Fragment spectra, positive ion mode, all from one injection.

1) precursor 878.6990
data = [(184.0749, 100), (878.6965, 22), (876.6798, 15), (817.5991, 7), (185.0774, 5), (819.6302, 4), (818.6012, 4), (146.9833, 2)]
Likely formula C52H96NO7P ([M+H]+, ion C52H97NO7P+). RT 8.9 min.
Assigned peaks: 819.6302 = C49H88O7P+ (C3H9N lost); 878.6965 = C52H97NO7P+ precursor

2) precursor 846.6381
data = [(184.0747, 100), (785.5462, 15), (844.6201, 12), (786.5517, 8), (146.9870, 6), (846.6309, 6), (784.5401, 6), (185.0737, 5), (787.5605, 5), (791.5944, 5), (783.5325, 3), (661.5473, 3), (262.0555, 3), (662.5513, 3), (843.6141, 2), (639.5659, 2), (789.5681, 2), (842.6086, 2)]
Tentatively the lipid PC O-42:7 (C50H88NO7P, [M+H]+). A better scan would help confirm this. RT 8.9 min.
Assigned peaks: 787.5605 = C47H80O7P+ (C3H9N lost); 791.5944 = C47H84O7P+ (C3H5N lost); 846.6309 = C50H89NO7P+ precursor

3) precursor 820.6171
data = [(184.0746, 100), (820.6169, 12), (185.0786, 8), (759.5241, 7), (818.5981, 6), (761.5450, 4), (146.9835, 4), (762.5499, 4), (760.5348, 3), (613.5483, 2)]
Likely the lipid PC O-40:6 (C48H86NO7P, [M+H]+). A better scan would help confirm this. RT 8.9 min.
Assigned peaks: 761.5450 = C45H78O7P+ (C3H9N lost); 820.6169 = C48H87NO7P+ precursor

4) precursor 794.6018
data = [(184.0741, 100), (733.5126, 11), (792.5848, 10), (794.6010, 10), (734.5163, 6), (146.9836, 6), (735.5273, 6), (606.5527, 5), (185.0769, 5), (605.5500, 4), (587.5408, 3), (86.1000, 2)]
Ion formula probably C46H85NO7P+. Class: Glycerophospholipids. RT 9.0 min.
Assigned peaks: 146.9836 = C4H4O4P+; 605.5500 = C39H73O4+; 735.5273 = C43H76O7P+ (C3H9N lost); 794.6010 = C46H85NO7P+ precursor

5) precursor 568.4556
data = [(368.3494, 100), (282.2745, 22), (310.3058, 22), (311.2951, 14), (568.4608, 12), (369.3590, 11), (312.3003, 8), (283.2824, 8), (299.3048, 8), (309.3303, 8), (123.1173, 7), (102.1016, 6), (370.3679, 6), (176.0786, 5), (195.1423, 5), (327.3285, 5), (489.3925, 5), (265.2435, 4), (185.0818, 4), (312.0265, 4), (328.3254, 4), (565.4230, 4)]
Ion formula probably C33H62NO6+. A better scan would help confirm this. RT 9.0 min.

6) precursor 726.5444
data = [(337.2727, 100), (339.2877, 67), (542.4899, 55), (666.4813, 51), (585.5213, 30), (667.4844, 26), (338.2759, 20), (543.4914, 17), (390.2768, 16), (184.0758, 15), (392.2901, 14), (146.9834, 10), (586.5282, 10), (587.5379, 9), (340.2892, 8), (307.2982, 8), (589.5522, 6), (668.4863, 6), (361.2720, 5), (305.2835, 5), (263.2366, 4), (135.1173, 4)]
Composition C41H77NO7P+; not identified further. Class: Glycerophospholipids. A better scan would help confirm this. RT 9.0 min.
Assigned peaks: 146.9834 = C4H4O4P+; 263.2366 = C18H31O+; 305.2835 = C21H37O+; 307.2982 = C21H39O+; 337.2727 = C21H37O3+; 339.2877 = C21H39O3+; 361.2720 = C23H37O3+; 392.2901 = C20H43NO4P+; 585.5213 = C39H69O3+; 586.5282 = C35H73NO3P+; 587.5379 = C39H71O3+; 666.4813 = C38H69NO6P+ (C3H8O lost)

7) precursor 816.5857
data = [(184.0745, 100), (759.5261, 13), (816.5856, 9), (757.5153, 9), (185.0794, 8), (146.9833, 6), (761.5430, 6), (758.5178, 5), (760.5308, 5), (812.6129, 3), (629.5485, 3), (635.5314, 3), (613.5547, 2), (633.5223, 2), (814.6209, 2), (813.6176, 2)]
Ion formula probably C46H84NNaO7P+. Class: Glycerophospholipids. RT 9.0 min.
Assigned peaks: 146.9833 = C4H4O4P+; 757.5153 = C43H75NaO7P+ (C3H9N lost); 759.5261 = C43H77NaO7P+ (C3H7N lost); 816.5856 = C46H84NNaO7P+ precursor

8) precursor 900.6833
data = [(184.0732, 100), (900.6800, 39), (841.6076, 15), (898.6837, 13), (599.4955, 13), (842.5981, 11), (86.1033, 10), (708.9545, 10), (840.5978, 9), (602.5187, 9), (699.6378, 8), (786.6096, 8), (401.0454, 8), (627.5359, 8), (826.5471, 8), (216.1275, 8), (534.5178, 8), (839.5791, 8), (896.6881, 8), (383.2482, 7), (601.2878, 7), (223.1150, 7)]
Tentatively the lipid PC 46:6 (C54H96NO8P, [M+H-H2O]+). RT 9.2 min.
Assigned peaks: 627.5359 = C41H71O4+; 841.6076 = C51H86O7P+ (C3H9N lost); 900.6800 = C54H95NO7P+ precursor

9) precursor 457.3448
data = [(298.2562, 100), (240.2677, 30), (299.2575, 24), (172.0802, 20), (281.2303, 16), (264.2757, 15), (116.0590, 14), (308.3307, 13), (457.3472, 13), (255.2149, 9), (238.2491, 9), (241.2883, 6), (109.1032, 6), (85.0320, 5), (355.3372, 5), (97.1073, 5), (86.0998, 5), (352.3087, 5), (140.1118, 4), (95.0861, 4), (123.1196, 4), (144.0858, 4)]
Likely formula C25H48N2O3S ([M+H]+, ion C25H49N2O3S+). Class: Carboxylic acids and derivatives. RT 9.3 min.
Assigned peaks: 95.0861 = C7H11+; 172.0802 = C8H14NOS+; 240.2677 = C16H34N+; 241.2883 = C17H37+; 255.2149 = C16H31S+; 281.2303 = C18H33S+; 298.2562 = C18H36NS+; 308.3307 = C21H42N+; 355.3372 = C23H47S+; 457.3472 = C25H49N2O3S+ precursor

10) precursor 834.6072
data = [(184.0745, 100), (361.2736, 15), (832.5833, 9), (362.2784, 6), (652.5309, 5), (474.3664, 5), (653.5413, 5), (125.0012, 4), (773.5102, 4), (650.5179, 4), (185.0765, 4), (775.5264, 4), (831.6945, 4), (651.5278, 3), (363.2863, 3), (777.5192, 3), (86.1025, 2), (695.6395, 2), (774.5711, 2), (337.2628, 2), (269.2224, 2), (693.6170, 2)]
Ion formula probably C45H87NO10P+. What was isolated is the M+2 isotope of that ion. RT 9.3 min.

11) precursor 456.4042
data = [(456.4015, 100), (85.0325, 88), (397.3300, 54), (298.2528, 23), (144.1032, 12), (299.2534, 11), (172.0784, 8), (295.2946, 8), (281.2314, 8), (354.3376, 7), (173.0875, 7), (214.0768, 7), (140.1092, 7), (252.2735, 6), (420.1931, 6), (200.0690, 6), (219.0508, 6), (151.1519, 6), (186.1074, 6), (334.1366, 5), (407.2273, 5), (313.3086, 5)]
Composition C27H54NO4+; not identified further. RT 9.4 min.

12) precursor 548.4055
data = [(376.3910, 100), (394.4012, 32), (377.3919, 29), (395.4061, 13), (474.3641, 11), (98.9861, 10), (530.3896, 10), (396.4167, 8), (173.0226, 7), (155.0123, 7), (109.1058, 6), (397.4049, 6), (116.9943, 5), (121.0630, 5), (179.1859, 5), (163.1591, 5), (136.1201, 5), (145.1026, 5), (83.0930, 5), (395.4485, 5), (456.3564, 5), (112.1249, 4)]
Ion formula probably C29H59NO6P+. A better scan would help confirm this. RT 9.4 min.

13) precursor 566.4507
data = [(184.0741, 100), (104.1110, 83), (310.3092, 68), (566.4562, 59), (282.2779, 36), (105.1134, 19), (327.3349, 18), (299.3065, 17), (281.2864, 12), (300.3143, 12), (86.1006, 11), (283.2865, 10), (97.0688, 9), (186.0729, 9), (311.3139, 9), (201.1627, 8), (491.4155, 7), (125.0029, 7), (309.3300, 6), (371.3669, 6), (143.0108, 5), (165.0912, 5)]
Likely the lipid LPC O-22:0 (C30H64NO6P, [M+H]+). RT 9.4 min.
Assigned peaks: 143.0108 = C2H8O5P+; 165.0912 = C10H13O2+; 201.1627 = C15H21+; 282.2779 = C18H36NO+; 310.3092 = C20H40NO+; 371.3669 = C27H47+; 566.4562 = C30H65NO6P+ precursor

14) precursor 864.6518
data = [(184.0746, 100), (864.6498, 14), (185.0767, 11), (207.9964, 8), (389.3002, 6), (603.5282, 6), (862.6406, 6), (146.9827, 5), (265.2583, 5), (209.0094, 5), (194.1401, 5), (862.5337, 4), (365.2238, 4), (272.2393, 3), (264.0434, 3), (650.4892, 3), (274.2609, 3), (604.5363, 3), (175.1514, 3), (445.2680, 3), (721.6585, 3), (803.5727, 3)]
Likely the lipid PC 42:5 (C50H90NO8P, [M+H]+). A better scan would help confirm this. RT 9.4 min.
Assigned peaks: 194.1401 = C8H20NO4+; 864.6498 = C50H91NO8P+ precursor

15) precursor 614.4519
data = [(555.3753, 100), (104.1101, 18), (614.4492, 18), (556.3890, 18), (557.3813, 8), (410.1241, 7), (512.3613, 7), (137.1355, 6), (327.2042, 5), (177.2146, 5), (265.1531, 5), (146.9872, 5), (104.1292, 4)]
Tentatively the lipid LPC O-24:1 (C32H66NO6P, [M+Na]+). A better scan would help confirm this. RT 9.5 min.
Assigned peaks: 555.3753 = C29H57NaO6P+ (C3H9N lost); 614.4492 = C32H66NNaO6P+ precursor

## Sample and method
Organism: Homo sapiens
Acquired on: maXis
Material: sputum
Method: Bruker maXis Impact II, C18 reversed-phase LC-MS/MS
Clinical group: cystic fibrosis
Extract: ethyl acetate and methanol
Study: Longitudinal CF Sputum Samples
